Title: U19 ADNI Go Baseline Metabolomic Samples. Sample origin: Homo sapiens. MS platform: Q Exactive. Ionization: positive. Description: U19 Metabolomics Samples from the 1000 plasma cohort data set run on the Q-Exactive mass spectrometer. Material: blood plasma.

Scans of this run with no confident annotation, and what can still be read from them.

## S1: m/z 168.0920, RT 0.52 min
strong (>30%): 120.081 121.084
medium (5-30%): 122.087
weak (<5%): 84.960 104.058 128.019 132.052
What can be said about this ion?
Tentative composition C9H12NO2+. What was isolated is the M+2 isotope of that ion.

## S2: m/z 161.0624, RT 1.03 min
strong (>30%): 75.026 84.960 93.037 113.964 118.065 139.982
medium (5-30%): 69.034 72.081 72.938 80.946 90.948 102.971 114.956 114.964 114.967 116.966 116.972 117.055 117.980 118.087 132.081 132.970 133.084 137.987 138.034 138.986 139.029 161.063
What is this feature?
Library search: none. No confident formula.

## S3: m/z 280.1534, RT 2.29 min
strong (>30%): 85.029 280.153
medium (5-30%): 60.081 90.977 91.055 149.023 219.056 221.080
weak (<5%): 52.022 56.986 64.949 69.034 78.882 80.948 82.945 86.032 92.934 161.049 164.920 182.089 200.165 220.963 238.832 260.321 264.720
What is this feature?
The ion is C15H22NO4+. A better scan would help confirm this. Estimated probability 0.98.
Peaks: 60.081 C3H10N+; 85.029 C4H5O2+; 91.055 C7H7+; 149.023 C8H5O3+; 221.080 C12H13O4+ loss of C3H9N; 280.153 C15H22NO4+ precursor

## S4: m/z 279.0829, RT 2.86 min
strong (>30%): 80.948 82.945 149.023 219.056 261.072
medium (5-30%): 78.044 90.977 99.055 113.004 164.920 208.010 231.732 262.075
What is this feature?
Tentative composition C12H16NaO6+. This ion alone may not settle the call.

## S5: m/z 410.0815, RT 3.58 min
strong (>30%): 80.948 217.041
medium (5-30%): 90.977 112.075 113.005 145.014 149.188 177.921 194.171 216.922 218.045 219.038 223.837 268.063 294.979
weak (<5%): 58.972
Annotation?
Tentative composition C19H21ClNO5S+. Estimated probability 0.60.
Peaks: 112.075 C6H10NO+; 113.005 C5H5OS+; 145.014 C5H5O5+; 217.041 C13H10ClO+; 268.063 C12H14NO4S+

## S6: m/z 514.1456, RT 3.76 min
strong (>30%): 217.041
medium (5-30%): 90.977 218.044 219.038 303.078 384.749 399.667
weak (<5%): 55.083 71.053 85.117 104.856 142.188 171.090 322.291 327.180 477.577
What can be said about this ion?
Tentative composition C23H29ClNO10+. Estimated probability 0.51.
Peaks: 217.041 C13H10ClO+; 219.038 C7H9NO7+•; 303.078 C17H16ClO3+; 327.180 C17H27O6+

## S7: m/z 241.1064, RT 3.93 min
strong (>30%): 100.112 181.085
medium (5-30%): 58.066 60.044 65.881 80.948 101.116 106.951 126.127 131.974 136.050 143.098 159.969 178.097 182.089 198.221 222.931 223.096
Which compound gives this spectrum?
C12H17O5+; most likely C12H16O5 as [M+H]+. No structure assigned. Some main peaks are unassigned, so the spectrum may be mixed.

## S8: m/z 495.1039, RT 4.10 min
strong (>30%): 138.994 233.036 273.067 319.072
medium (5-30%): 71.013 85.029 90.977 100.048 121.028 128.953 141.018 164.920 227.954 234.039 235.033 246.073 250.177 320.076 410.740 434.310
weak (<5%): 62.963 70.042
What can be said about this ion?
[M+H]+ of C23H23ClO10; a weak lead is Fenofibryl glucuronide, CC(C)(Oc1ccc(C(=O)c2ccc(Cl)cc2)cc1)C(=O)OC1OC(C(=O)O)C(O)C(O)C1O or something close to it. Likely class: Benzene and substituted derivatives. Estimated probability 0.67.
Peaks: 62.963 CClO+; 71.013 C3H3O2+; 85.029 C4H5O2+; 121.028 C7H5O2+; 138.994 C7H4ClO+; 141.018 C6H5O4+; 233.036 C13H10ClO2+; 273.067 C16H14ClO2+
Candidates for C23H23ClO10 [M+H]+, with the chance of each: Fenofibryl glucuronide, CC(C)(Oc1ccc(C(=O)c2ccc(Cl)cc2)cc1)C(=O)OC1OC(C(=O)O)C(O)C(O)C1O 67%; CCC(Oc1ccc(C(=O)c2ccc(Cl)cc2)cc1)C(=O)OC1OC(C(=O)O)C(O)C(O)C1O 7%; none of these 26%

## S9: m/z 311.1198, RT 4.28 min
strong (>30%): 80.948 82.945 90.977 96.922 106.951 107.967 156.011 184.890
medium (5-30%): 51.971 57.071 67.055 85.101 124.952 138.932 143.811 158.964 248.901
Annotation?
Tentative composition C19H20O2P+. This ion alone may not settle the call.
